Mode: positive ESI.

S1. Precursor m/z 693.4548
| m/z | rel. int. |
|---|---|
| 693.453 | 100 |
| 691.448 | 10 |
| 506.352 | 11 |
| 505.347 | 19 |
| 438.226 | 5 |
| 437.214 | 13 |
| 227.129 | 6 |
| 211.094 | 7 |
Composition C37H66NaO10+; not identified further. Elutes at 649 s.

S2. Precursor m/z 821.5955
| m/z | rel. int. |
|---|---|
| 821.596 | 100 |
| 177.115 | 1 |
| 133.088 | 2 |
Tentative composition C42H86NaO13+. A better scan would help confirm this. Elutes at 664 s.

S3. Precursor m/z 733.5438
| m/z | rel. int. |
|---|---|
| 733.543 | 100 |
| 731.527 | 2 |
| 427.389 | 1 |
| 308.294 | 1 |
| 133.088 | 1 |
Tentative composition C38H78NaO11+. A better scan would help confirm this. Elutes at 668 s.

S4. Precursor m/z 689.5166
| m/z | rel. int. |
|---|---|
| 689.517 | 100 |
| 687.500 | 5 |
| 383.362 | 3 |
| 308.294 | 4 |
Tentative composition C38H74O8P+. A better scan would help confirm this. Elutes at 668 s.

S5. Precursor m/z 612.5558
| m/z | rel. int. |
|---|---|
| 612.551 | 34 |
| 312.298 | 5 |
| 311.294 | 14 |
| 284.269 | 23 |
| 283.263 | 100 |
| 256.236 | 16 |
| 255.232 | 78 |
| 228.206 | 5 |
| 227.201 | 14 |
Formula: undetermined. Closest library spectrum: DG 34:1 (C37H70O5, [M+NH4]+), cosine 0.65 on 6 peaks; too weak to name it. Elutes at 673 s.

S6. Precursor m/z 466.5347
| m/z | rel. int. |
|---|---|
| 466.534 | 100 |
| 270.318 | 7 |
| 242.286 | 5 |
Composition C32H68N+; not identified further. A better scan would help confirm this. Confidence 0.97. Elutes at 674 s.
Assigned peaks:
466.534 = C32H68N+ precursor
270.318 = C18H40N+
242.286 = C16H36N+

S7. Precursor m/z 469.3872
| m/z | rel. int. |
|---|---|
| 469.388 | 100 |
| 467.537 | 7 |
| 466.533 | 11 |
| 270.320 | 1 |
Composition C26H54NaO5+; not identified further. This ion alone may not settle the call. Elutes at 677 s.

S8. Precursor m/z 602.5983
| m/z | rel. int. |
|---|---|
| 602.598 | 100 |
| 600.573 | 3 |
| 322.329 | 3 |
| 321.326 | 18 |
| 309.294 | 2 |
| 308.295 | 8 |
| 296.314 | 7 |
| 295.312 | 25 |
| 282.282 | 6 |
Tentative composition C39H76N3O+. Confidence 0.62. Elutes at 686 s.
Assigned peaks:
602.598 = C39H76N3O+ precursor
321.326 = C21H41N2+
309.294 = C19H37N2O+
308.295 = C20H38NO+
295.312 = C19H39N2+
282.282 = C18H36NO+
Possible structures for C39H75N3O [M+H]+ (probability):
CCCCCCCCC=CCCCCCCCC(=O)NC(C)N1CCN=C1CCCCCCCCCCCCCCCC (in silico): 19%
other: 81%

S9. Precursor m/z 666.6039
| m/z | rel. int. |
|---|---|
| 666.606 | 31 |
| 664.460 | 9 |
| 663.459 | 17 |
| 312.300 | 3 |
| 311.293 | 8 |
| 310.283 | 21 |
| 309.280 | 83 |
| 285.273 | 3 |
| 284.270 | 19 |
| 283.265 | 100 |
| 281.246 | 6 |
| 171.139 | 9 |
C41H80NO5+; most likely C41H80NO5 as [M]+. No structure assigned. Confidence 0.88. Elutes at 717 s.
Assigned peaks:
666.606 = C41H80NO5+ precursor
309.280 = C20H37O2+
283.265 = C18H35O2+
171.139 = C10H19O2+
Possible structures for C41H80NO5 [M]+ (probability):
CCCCCCCCC=CCCCCCCCC(=O)OCC[N+](C)(CCO)CCOC(=O)CCCCCCCCCCCCCCC (in silico): 20%
other: 80%

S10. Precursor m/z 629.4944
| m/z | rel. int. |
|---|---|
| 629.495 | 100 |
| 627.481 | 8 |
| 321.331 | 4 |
Tentative composition C38H70KO4+. This ion alone may not settle the call. Elutes at 724 s.

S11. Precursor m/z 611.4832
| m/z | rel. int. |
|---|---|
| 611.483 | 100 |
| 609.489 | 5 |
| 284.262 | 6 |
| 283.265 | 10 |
Tentative composition C34H68NaO7+. Elutes at 756 s.

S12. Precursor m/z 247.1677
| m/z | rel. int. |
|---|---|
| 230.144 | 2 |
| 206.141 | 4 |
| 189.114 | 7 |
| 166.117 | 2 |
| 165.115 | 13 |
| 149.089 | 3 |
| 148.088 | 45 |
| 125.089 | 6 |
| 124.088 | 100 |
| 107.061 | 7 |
Tentative composition C12H19N6+. Confidence 0.74. Elutes at 848 s.
Assigned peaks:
189.114 = C10H13N4+ loss of C2H6N2
165.115 = C8H13N4+ loss of C4H6N2
148.088 = C8H10N3+ loss of C4H9N3
124.088 = C6H10N3+
107.061 = C6H7N2+

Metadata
Species named by the depositors: Homo sapiens
MS platform: maXis
Material: child mattress dust
Health: asthma
Title: Mattress Dust
Keywords: asthma
